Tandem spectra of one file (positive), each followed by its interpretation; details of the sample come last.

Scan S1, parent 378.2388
(70.0655,8)[C4H8N+] (72.0811,45)[C4H10N+] (84.0809,3) (86.0966,20)[C5H12N+] (89.0598,8) (120.0811,100)[C8H10N+] (121.0845,11) (132.1023,5)[C6H14NO2+] (133.0862,5) (154.0840,5) (165.0549,3) (185.1654,10)[C10H21N2O+] (213.1602,3) (219.1494,62)[C13H19N2O+] (220.1526,8) (231.1706,4) (237.1211,11) (247.1443,14)[C14H19N2O2+] (248.1477,3) (267.1684,14) (336.1895,2) (350.2049,17)
[M+H]+ of C20H31N3O4; a weak lead is Phe-Leu-Val, CC(C)CC(NC(=O)C(N)Cc1ccccc1)C(=O)NC(C(=O)O)C(C)C or something close to it. Class: Polypeptides. (p = 0.52). Retention 3.0 min.

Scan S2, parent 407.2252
(70.0655,13)[C4H8N+] (86.0966,61)[C5H12N+] (110.0715,14)[C5H8N3+] (112.1122,16)[C7H14N+] (120.0811,18)[C8H10N+] (128.1073,52)[C7H14NO+] (136.0762,16)[C8H10NO+] (136.0874,79)[C7H10N3+] (137.0690,13)[C5H10N2NaO+] (146.0968,19)[C10H12N+] (164.0821,67)[C8H10N3O+] (169.1338,8)[C9H17N2O+] (181.0585,41)[C6H10N2NaO3+] (213.1601,26)[C11H21N2O2+] (248.1375,11)[C11H19N3NaO2+] (249.1713,14)[C13H21N4O+] (277.1664,38)[C14H21N4O2+] (287.1970,19)[C14H27N2O4+] (294.1425,80)[C12H21N3NaO4+] (295.1458,11) (373.1287,11) (407.2267,100)[C18H32N4NaO5+ precursor]
Tentative composition C18H32N4NaO5+. Another ion of the same compound would help confirm this. (p = 0.61). Retention 3.0 min.

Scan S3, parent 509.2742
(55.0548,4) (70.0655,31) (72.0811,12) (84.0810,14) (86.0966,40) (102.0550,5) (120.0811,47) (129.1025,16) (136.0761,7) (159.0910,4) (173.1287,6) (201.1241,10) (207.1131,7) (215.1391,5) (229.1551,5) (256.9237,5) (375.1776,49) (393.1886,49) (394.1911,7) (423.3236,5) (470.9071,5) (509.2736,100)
Fragments with one fitting formula: 173.1287 C8H17N2O2+, 136.0761 C8H10NO+, 129.1025 C6H13N2O+, 120.0811 C8H10N+, 102.0550 C4H8NO2+, 86.0966 C5H12N+, 84.0810 C5H10N+, 72.0811 C4H10N+, 70.0655 C4H8N+, 55.0548 C4H7+. Possible markers: 120.0811 (phenylalanine immonium), 86.0966 (leucine or isoleucine immonium), 84.0810 (lysine or pipecolate immonium). Retention 3.0 min.

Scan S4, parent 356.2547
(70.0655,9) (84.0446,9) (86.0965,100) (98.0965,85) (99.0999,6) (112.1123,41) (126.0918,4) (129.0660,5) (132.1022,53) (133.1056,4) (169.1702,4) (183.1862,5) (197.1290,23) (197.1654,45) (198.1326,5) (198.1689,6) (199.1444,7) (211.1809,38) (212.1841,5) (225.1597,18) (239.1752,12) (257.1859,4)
Tentative formulas, best first: C18H34N3O4+ (score 0.59, explains 89%). Top candidate: [M+H]+ of C18H33N3O4. Assuming C18H34N3O4+: assigned ions: 239.1752 C13H23N2O2+, 225.1597 C12H21N2O2+, 211.1809 C12H23N2O+, 199.1444 C10H19N2O2+, 197.1654 C11H21N2O+, 197.1290 C10H17N2O2+, 183.1862 C11H23N2+, 169.1702 C10H21N2+, 132.1022 C6H14NO2+, 129.0660 C5H9N2O2+, 126.0918 C7H12NO+, 112.1123 C7H14N+, 98.0965 C6H12N+, 86.0965 C5H12N+, 84.0446 C4H6NO+, 70.0655 C4H8N+. Retention 3.1 min.

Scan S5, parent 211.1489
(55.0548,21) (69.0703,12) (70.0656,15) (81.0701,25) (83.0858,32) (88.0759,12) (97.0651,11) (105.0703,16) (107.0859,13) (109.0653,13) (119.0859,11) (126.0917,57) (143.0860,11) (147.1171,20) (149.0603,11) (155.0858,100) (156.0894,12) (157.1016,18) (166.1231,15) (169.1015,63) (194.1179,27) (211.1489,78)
Losses from the precursor: C3H6 to 169.1015, C4H8 to 155.0858, C5H8 to 143.0860. Fragments with one fitting formula: 169.1015 C13H13+, 157.1016 C12H13+, 155.0858 C12H11+, 143.0860 C11H11+, 119.0859 C9H11+, 107.0859 C8H11+, 105.0703 C8H9+, 81.0701 C6H9+, 55.0548 C4H7+. Retention 3.1 min.

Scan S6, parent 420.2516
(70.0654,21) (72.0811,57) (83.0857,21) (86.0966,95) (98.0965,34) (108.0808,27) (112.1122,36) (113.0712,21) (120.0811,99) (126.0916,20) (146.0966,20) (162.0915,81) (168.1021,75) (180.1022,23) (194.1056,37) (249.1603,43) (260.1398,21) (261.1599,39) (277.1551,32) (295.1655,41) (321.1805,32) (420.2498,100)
Fragments with one fitting formula: 146.0966 C10H12N+, 126.0916 C7H12NO+, 120.0811 C8H10N+, 113.0712 C5H9N2O+, 112.1122 C7H14N+, 108.0808 C7H10N+, 98.0965 C6H12N+, 86.0966 C5H12N+, 83.0857 C6H11+, 72.0811 C4H10N+, 70.0654 C4H8N+. Possible markers: 120.0811 (phenylalanine immonium), 86.0966 (leucine or isoleucine immonium), 70.0654 (proline immonium). Retention 3.1 min.

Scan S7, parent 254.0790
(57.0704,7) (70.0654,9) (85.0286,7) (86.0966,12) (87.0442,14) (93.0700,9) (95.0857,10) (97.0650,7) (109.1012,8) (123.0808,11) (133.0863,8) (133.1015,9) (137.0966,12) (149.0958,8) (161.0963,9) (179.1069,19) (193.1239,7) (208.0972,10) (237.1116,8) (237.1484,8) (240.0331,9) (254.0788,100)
Composition C13H13NNaO3+; not identified further. Another ion of the same compound would help confirm this. Retention 3.1 min.

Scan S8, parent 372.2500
(70.0654,14)[C4H8N+] (72.0811,13)[C4H10N+] (84.0446,9)[C4H6NO+] (84.0809,15)[C5H10N+] (86.0966,66)[C5H12N+] (100.0759,8)[C5H10NO+] (112.1123,28)[C7H14N+] (120.0811,9)[C8H10N+] (126.1283,7)[C8H16N+] (127.0868,7)[C6H11N2O+] (132.1021,10)[C6H14NO2+] (169.1337,48)[C9H17N2O+] (170.0607,7)[C11H8NO+] (179.0341,14)[C9H7O4+] (197.1290,18)[C10H17N2O2+] (204.0634,26) (213.1601,100)[C11H21N2O2+] (214.1635,11) (215.1215,13) (241.1550,17)[C12H21N2O3+] (242.1578,8) (372.2451,9)
Tentative composition C18H34N3O5+. Another ion of the same compound would help confirm this. (p = 0.50). Retention 3.1 min.

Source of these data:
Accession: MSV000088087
